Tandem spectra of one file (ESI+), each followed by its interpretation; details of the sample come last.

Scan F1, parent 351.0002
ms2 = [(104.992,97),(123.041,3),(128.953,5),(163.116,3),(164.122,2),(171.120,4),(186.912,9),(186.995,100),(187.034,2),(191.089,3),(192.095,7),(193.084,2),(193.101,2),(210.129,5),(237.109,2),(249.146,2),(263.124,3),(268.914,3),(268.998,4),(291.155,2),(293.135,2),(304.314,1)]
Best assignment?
Reads as salt cluster ion (C8H12O8Na5+). Elutes at 162 s.

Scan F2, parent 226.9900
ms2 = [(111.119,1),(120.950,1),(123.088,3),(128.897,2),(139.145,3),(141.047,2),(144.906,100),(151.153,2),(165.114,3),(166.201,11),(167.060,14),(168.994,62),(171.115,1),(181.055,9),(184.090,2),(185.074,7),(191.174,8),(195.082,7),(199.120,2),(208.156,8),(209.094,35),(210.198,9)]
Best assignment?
Likely inorganic or metal-containing ion. This scan alone may not settle the call. Elutes at 166 s.

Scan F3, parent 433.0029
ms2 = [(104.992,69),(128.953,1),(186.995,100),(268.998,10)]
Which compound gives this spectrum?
Reads as salt cluster ion (C10H15O10Na6+). Elutes at 163 s.

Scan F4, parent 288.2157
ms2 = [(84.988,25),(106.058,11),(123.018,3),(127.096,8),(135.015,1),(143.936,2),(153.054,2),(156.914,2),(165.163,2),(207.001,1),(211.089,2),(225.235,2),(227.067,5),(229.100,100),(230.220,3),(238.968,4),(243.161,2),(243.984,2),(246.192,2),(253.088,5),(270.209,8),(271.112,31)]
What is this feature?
Tentative composition C15H30NO4+. This scan alone may not settle the call. Much of the strong signal is not assigned to this ion. Elutes at 175 s.

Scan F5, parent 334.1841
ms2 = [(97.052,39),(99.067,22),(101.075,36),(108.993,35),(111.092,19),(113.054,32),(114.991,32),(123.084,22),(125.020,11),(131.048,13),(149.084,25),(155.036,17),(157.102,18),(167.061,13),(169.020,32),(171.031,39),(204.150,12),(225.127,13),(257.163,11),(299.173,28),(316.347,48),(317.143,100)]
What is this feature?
The ion is C15H28NO7+. This scan alone may not settle the call. Much of the strong signal is not assigned to this ion. Elutes at 193 s.

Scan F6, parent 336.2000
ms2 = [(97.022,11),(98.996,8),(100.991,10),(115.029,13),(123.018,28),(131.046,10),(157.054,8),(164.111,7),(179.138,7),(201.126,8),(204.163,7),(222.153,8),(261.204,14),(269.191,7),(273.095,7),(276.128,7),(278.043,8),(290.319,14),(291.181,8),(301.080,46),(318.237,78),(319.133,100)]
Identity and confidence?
Tentative composition C15H30NO7+. Another ion of the same compound would help confirm this. Much of the strong signal is not assigned to this ion. Elutes at 98 s.

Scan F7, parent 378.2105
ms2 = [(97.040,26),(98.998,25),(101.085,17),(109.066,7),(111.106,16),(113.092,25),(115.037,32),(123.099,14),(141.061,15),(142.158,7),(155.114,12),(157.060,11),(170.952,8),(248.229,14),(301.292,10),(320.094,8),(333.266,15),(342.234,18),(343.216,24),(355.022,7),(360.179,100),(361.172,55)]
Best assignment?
Mass differences fit HCl to 342.234. By mass alone: 157.060 C6H9N2O3+. Elutes at 103 s.

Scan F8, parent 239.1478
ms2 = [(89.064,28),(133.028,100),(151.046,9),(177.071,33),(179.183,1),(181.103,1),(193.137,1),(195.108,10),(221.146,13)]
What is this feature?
The ion is C10H23O6+. This scan alone may not settle the call. Much of the strong signal is not assigned to this ion. Elutes at 146 s.

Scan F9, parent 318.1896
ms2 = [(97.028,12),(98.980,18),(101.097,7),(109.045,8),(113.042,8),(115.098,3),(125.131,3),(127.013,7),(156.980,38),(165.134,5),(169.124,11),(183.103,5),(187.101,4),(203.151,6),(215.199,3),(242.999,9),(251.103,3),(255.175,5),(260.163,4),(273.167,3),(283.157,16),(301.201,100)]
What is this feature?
The ion is C15H28NO6+. This scan alone may not settle the call. Much of the strong signal is not assigned to this ion. Elutes at 117 s.

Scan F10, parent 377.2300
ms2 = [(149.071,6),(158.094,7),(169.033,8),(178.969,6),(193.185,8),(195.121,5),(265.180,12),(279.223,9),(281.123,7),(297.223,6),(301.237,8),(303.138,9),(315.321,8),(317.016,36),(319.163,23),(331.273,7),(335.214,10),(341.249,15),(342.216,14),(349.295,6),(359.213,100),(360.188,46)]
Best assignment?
Tentative composition C22H33O5+. Much of the strong signal is not assigned to this ion. Elutes at 113 s.

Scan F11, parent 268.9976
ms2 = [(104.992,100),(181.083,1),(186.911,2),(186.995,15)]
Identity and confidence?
Reads as salt cluster ion (C6H9O6Na4+). This scan alone may not settle the call. Elutes at 167 s.

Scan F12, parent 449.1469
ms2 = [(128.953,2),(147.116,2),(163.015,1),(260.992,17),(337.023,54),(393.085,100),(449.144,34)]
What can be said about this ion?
Mass differences fit C4H8 to 393.085. Tentative formulas, best first: C19H31O8P2+ 0.18. Elutes at 172 s.

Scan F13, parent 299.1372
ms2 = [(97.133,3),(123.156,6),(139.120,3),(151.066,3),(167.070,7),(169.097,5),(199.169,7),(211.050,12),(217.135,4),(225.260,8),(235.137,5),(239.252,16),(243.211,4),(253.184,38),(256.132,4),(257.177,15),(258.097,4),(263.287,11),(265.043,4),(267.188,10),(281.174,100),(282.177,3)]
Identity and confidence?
Tentative composition C17H19N2O3+. This scan alone may not settle the call. Much of the strong signal is not assigned to this ion. Elutes at 198 s.

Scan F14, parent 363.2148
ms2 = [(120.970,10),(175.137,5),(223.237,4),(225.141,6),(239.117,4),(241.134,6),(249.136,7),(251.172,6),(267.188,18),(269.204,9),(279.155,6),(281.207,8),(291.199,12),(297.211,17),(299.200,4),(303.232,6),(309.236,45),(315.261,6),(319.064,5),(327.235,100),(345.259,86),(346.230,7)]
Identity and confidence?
The ion is C21H31O5+. This scan alone may not settle the call. Much of the strong signal is not assigned to this ion. Elutes at 181 s.

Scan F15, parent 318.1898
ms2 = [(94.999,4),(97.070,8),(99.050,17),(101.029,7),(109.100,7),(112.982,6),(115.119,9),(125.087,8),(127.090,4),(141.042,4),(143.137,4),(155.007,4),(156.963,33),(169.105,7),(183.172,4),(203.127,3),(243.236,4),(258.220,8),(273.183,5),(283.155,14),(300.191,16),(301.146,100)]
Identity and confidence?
The ion is C15H28NO6+. This scan alone may not settle the call. Much of the strong signal is not assigned to this ion. Elutes at 184 s.

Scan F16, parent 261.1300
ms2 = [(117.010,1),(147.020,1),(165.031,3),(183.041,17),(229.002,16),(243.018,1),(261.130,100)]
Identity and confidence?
Tentative composition C10H22NaO6+. Another ion of the same compound would help confirm this. Elutes at 153 s.

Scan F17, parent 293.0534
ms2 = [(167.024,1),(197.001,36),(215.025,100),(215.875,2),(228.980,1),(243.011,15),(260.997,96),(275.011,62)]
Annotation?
Likely inorganic or metal-containing ion. This scan alone may not settle the call. Elutes at 142 s.

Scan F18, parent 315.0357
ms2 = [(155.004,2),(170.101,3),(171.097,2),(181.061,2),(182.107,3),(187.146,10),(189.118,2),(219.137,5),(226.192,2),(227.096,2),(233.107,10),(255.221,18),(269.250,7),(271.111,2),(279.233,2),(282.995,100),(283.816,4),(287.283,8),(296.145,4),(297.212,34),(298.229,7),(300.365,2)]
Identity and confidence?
Likely inorganic or metal-containing ion. This scan alone may not settle the call. Elutes at 159 s.

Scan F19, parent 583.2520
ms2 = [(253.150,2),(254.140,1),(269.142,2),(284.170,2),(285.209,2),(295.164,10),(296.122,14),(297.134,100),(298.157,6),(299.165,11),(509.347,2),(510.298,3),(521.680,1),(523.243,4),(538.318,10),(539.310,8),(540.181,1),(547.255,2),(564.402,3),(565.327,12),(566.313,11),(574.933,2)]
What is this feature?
Tentative composition C33H35N4O6+. Elutes at 144 s.
Peak formulas, by exact mass: m/z 295.164 C15H23N2O4+; m/z 297.134 C16H17N4O2+

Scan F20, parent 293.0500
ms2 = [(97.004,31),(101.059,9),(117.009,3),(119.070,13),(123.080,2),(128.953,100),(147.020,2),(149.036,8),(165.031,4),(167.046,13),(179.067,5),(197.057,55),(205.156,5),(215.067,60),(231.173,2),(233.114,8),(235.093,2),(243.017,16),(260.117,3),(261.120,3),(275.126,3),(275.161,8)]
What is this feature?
By mass alone: 119.070 C5H11O3+, 101.059 C5H9O2+. Elutes at 155 s.

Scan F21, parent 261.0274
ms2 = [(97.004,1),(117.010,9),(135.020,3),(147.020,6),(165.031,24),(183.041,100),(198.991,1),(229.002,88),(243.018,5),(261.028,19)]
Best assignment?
Likely metal adduct ion. Elutes at 138 s.

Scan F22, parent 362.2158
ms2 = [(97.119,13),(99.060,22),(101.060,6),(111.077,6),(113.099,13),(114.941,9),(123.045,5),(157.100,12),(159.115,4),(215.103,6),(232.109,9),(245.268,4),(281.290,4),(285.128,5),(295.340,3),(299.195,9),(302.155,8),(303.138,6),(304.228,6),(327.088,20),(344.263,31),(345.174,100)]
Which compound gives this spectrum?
The ion is C17H32NO7+. This scan alone may not settle the call. Much of the strong signal is not assigned to this ion. Elutes at 123 s.

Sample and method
Organism: Homo sapiens
Acquired on: LTQ Velos ETD
Clinical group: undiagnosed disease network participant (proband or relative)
Material: blood plasma
Method: LC-MS/MS lipidomics, positive mode
Project: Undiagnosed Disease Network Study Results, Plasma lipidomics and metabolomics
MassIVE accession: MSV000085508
